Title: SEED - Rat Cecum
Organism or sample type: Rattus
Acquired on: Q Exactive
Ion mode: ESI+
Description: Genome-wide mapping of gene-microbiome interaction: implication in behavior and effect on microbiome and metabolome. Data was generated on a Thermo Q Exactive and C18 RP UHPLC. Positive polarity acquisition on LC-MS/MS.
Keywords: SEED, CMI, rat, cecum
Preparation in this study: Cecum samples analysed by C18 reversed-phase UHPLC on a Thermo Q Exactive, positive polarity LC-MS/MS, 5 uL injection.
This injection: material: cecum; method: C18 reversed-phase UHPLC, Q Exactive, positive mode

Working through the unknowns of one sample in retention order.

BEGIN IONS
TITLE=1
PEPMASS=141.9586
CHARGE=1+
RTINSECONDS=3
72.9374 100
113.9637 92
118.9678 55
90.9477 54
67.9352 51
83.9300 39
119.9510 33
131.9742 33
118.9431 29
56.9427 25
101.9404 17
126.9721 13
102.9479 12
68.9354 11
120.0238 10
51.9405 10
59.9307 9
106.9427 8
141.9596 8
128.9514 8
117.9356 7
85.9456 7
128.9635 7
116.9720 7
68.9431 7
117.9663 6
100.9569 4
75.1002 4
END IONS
Reads as inorganic or metal-containing ion.

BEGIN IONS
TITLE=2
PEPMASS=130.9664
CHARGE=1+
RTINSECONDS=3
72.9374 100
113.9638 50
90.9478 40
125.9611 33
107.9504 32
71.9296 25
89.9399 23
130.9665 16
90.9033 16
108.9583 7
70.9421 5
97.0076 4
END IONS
Reads as inorganic or metal-containing ion.

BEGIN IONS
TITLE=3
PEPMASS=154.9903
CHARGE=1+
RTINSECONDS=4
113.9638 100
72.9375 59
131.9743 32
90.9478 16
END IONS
Reads as inorganic or metal-containing ion.

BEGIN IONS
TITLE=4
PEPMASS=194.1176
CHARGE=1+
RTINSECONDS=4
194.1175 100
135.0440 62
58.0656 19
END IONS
Precursor loses C3H9N to 135.0440. [M]+ of C11H16NO2; best candidate, uncertain: (4-carboxyphenyl)methyl-trimethylazanium, C[N+](C)(C)Cc1ccc(C(=O)O)cc1.
Ranked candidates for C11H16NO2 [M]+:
(4-carboxyphenyl)methyl-trimethylazanium, C[N+](C)(C)Cc1ccc(C(=O)O)cc1, p=0.58
(3-carboxyphenyl)methyl-trimethylazanium, C[N+](C)(C)Cc1cccc(C(=O)O)c1, p=0.06
none of these, p=0.36

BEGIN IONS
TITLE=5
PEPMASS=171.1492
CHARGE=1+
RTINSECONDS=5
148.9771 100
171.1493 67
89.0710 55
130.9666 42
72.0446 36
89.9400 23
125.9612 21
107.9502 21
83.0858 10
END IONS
Ion formula probably C9H19N2O+. Some main peaks are unassigned, so the spectrum may be mixed.

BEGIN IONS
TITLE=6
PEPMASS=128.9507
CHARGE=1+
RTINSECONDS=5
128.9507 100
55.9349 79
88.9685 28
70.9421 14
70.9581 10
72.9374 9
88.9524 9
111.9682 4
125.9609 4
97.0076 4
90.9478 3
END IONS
Reads as inorganic or metal-containing ion.

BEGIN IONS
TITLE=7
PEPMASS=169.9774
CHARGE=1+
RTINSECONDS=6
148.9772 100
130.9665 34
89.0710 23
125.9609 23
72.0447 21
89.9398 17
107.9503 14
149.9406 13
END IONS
Reads as inorganic or metal-containing ion.

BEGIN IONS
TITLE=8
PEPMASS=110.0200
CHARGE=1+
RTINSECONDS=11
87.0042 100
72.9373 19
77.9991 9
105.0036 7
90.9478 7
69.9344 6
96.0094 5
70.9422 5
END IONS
Likely magnesium adduct ion: MgC2H4N3O+. A better scan would help confirm this.

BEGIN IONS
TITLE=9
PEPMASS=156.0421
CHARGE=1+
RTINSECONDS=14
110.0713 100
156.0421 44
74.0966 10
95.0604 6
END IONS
Reads as inorganic or metal-containing ion. A better scan would help confirm this.

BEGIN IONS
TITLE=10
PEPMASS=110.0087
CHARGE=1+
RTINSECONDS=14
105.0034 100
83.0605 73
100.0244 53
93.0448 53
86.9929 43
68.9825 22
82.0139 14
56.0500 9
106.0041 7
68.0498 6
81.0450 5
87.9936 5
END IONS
Likely magnesium adduct ion: MgC3H4NO2+.

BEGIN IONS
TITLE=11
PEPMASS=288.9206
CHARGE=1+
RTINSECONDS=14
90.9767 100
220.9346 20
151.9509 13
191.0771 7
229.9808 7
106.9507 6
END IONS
Reads as inorganic or metal-containing ion.

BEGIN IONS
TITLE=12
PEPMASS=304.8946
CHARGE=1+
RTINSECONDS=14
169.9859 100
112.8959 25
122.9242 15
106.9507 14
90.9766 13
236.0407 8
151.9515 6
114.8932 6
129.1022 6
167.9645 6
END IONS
Reads as inorganic or metal-containing ion.

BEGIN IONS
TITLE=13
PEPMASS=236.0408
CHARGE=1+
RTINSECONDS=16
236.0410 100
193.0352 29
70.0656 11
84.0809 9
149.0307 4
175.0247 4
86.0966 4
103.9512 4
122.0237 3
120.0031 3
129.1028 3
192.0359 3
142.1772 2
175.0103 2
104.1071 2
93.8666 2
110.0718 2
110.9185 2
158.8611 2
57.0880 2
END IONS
Precursor loses HNCO to 193.0352. Ion formula probably C6H12KN3NaO3+. This ion alone may not settle the call.

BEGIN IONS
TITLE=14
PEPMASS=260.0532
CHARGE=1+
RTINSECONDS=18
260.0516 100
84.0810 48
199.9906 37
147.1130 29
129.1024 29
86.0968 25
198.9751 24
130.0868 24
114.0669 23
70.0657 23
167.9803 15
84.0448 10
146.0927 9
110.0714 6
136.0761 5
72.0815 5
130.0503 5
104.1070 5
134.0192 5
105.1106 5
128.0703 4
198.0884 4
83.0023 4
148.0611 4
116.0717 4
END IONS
Ion formula probably C11H11NNaO5+. This ion alone may not settle the call.

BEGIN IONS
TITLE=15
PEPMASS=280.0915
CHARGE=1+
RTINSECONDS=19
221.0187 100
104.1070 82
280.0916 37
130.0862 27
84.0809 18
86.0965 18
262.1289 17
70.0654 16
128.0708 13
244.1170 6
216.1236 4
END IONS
Precursor loses C3H9N to 221.0187. Likely Glycero-3-phosphocholine, C[N+](C)(C)CCOP(=O)([O-])OCC(O)CO (C8H20NO6P, [M+Na]+). Class: Glycerophospholipids.
Ranked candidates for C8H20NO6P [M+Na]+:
Glycero-3-phosphocholine, C[N+](C)(C)CCOP(=O)([O-])OCC(O)CO, p=0.83
none of these, p=0.17

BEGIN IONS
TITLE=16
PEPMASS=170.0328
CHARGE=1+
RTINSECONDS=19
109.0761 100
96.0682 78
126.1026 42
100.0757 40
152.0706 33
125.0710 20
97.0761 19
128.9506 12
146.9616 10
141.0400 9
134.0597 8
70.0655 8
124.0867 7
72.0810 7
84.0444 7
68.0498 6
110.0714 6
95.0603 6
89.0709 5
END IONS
Ion formula probably C4H9KN3O2+. This ion alone may not settle the call. Some main peaks are unassigned, so the spectrum may be mixed.

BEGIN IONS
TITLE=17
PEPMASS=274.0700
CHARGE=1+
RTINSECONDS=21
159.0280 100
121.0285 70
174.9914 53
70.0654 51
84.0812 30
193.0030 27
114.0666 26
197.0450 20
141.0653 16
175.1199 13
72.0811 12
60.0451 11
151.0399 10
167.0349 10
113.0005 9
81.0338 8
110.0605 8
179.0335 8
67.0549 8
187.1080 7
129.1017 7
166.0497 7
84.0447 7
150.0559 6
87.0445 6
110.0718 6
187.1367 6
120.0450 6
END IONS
Low-mass fragments fit 141.0653 C6H9N2O2+, 84.0812 C5H10N+, 70.0654 C4H8N+. Commonly read as 84.0812 (lysine or pipecolate immonium), 70.0654 (proline immonium), though other structures fit.

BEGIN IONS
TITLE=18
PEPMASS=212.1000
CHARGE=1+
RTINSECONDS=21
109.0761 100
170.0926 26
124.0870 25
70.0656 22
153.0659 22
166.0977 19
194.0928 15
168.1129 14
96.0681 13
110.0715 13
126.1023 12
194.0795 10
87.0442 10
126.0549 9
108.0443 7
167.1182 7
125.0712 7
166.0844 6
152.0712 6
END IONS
Low-mass fragments fit 170.0926 C7H12N3O2+, 126.1023 C6H12N3+, 70.0656 C4H8N+. Commonly read as 70.0656 (proline immonium), though other structures fit.

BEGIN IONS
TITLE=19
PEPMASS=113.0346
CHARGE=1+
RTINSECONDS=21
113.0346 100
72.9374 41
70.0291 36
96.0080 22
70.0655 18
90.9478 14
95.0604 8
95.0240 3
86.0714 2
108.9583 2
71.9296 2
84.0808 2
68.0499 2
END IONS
Precursor loses NH3 to 96.0080, HNCO to 70.0291. Likely Uracil, O=c1cc[nH]c(=O)[nH]1 (C4H4N2O2, [M+H]+).
